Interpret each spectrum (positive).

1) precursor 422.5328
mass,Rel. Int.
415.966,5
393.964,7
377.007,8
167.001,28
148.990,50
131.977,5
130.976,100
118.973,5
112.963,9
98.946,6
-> Likely inorganic or metal-containing ion. RT = 4.7 min

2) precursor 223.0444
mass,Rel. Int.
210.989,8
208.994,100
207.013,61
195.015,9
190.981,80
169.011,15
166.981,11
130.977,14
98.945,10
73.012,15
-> Neutral losses: 3 H2O to 169.011, C4H8 to 166.981. RT = 4.8 min

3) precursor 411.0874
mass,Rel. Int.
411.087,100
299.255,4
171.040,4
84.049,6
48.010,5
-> Likely inorganic or metal-containing ion. A better scan would help confirm this. RT = 5.3 min

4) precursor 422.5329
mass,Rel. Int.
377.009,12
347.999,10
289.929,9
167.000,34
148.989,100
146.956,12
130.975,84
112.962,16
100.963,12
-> Likely inorganic or metal-containing ion. RT = 5.4 min

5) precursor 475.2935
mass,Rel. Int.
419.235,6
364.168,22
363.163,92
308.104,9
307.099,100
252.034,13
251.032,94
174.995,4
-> Best ion formula, uncertain: C26H35N8O+. Another ion of the same compound would help confirm this. Some main peaks are unassigned, so the spectrum may be mixed. RT = 5.7 min

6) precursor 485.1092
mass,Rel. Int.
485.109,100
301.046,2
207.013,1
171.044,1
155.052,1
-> Likely siloxane background ion. A better scan would help confirm this. RT = 5.8 min

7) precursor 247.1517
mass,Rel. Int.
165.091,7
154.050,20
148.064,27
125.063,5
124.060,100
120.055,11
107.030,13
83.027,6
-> Not annotated. RT = 6.1 min

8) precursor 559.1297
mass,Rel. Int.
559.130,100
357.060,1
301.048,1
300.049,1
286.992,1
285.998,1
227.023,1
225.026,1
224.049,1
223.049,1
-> Best ion formula, uncertain: C26H25ClN6NaO3S+. A better scan would help confirm this. RT = 6.2 min.
Peaks:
285.998: C11H6ClN3NaO3+
559.130: C26H25ClN6NaO3S+ (precursor)
Chance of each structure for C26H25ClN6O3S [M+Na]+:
N#CCCN(C1CCCC1)S(=O)(=O)c1ccc(Nc2ncc3c(n2)-c2ccc(Cl)cc2NC(=O)C3)cc1, p=0.08
[C-]#[N+]CCN(C1CCCC1)S(=O)(=O)c1ccc(Nc2ncc3c(n2)-c2ccc(Cl)cc2NC(=O)C3)cc1, p=0.03
not listed, p=0.89

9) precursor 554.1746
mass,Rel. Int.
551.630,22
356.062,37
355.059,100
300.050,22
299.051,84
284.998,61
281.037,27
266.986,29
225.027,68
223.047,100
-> Best ion formula, uncertain: C26H29ClN7O3S+. Another ion of the same compound would help confirm this. RT = 6.2 min.
Peaks:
299.051: C14H16ClO3S+
355.059: C17H12ClN4O3+

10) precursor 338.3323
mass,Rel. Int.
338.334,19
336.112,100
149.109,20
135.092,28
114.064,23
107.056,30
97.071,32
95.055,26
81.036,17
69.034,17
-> Unknown. RT = 6.8 min

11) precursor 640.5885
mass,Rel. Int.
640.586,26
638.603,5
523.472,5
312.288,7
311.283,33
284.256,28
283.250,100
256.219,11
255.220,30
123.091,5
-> Best ion formula, uncertain: C39H78NO5+. RT = 6.9 min.
Peaks:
256.219: C19H28+•
523.472: C33H63O4+
640.586: C39H78NO5+ (precursor)

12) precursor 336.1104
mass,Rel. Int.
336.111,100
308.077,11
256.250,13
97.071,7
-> Best ion formula, uncertain: C17H14N5O3+. A better scan would help confirm this. RT = 7.6 min

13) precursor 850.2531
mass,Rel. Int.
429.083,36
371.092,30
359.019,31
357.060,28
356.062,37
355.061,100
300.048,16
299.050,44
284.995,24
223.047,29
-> Best ion formula, uncertain: C42H44NO18+. Another ion of the same compound would help confirm this. RT = 7.6 min.
Peaks:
223.047: C10H9NO5+•
300.048: C12H12O9+•
357.060: C18H13O8+
371.092: C23H15O5+
429.083: C24H15NO7+•

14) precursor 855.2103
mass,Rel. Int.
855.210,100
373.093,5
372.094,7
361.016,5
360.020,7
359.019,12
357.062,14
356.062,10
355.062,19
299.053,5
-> Best ion formula, uncertain: C42H40NaO18+. A better scan would help confirm this. RT = 7.6 min.
Peaks:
299.053: C14H12NaO6+
361.016: C14H10NaO10+
373.093: C19H17O8+
855.210: C42H40NaO18+ (precursor)

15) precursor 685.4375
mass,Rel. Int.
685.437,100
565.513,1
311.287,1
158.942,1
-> Ion formula C42H63NaO4P+; adduct and structure open. Another ion of the same compound would help confirm this. RT = 8.4 min

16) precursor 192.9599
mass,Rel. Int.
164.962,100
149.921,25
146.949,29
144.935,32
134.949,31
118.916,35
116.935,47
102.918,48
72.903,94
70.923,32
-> Likely inorganic or metal-containing ion. RT = 9.5 min

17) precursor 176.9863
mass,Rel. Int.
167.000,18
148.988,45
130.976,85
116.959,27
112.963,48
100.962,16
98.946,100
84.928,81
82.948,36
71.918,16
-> Likely inorganic or metal-containing ion. RT = 9.6 min

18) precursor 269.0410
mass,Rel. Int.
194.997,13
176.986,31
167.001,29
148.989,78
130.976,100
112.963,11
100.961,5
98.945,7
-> Likely inorganic or metal-containing ion. RT = 9.6 min

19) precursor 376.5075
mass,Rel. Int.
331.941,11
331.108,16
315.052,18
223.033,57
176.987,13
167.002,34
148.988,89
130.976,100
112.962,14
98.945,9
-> Likely inorganic or metal-containing ion. A better scan would help confirm this. RT = 9.6 min

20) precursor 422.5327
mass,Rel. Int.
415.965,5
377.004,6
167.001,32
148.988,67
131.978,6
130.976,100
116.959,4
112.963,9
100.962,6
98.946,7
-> Likely inorganic or metal-containing ion. RT = 9.7 min

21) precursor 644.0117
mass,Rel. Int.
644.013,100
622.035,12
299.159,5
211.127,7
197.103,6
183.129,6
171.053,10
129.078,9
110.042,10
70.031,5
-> Likely inorganic or metal-containing ion. A better scan would help confirm this. RT = 9.7 min

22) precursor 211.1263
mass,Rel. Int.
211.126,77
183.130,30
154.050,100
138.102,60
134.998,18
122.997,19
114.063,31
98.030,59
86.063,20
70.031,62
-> No confident match or formula. RT = 9.8 min

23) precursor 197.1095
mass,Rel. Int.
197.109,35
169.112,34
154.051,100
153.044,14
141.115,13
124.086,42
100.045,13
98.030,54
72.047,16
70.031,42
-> Likely inorganic or metal-containing ion. A better scan would help confirm this. RT = 9.8 min

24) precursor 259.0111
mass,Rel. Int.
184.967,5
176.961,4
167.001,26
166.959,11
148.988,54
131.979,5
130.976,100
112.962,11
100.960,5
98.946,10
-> Likely inorganic or metal-containing ion. A better scan would help confirm this. RT = 9.8 min

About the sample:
Mass spectrometer: impact HD
Run type: pooled QC
Data set: Human Skin Microbiome Isolates
